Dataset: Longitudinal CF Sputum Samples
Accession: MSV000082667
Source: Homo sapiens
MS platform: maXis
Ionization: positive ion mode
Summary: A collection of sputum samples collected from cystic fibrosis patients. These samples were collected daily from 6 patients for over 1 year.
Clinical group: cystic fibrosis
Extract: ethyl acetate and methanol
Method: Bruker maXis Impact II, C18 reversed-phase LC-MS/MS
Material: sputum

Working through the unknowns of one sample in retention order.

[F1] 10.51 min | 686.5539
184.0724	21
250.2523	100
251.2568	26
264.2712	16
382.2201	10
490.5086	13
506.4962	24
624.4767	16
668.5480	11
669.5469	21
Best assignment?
Probably HexCer 33:1;O2, C39H75NO8, as [M+H]+.
Peaks: 624.4767 C36H66NO7+ loss of C3H10O | 250.2523 C17H32N+ | 184.0724 C9H12O4+•

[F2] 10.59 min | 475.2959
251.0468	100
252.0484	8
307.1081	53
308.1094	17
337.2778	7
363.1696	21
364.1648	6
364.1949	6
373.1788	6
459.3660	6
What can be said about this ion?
Likely formula C28H43O4P ([M+H]+, ion C28H44O4P+).

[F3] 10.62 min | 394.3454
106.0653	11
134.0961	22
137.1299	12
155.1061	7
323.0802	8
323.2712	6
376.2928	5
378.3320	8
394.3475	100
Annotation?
Likely DODPA, CC(C)(C)CC(C)(C)c1ccc(Nc2ccc(C(C)(C)CC(C)(C)C)cc2)cc1 (C28H43N, [M+H]+).

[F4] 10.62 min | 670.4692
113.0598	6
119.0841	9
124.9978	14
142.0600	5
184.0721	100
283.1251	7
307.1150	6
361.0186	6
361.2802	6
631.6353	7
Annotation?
By mass alone: 119.0841 C9H11+, 113.0598 C6H9O2+.

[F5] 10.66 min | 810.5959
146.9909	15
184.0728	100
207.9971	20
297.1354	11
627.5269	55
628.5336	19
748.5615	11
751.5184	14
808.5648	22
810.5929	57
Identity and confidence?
Probably PC 38:4, C46H84NO8P, as [M+H]+.
Peaks: 810.5929 precursor | 751.5184 C43H76O8P+ loss of C3H9N | 748.5615 C44H79NO6P+ loss of C2H6O2 | 297.1354 C18H19NO3+• | 184.0728 C5H15NO4P+

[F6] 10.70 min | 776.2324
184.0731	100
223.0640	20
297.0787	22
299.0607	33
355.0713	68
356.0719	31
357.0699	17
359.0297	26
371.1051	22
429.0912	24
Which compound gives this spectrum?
Likely siloxane background ion.

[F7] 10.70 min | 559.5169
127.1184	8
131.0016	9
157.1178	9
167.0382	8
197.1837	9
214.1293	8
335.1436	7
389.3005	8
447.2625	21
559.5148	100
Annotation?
Tentative composition C34H68N2NaO2+. Another ion of the same compound would help confirm this.

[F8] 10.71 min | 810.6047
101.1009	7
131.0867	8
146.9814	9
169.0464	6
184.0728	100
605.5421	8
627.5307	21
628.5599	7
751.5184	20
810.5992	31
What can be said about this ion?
A weak lead: PC 38:4, C46H84NO8P, [M+H]+. A better scan would help confirm this.
Peaks: 810.5992 precursor | 751.5184 C43H76O8P+ loss of C3H9N | 627.5307 C41H71O4+ loss of C5H14NO4P | 184.0728 C5H15NO4P+
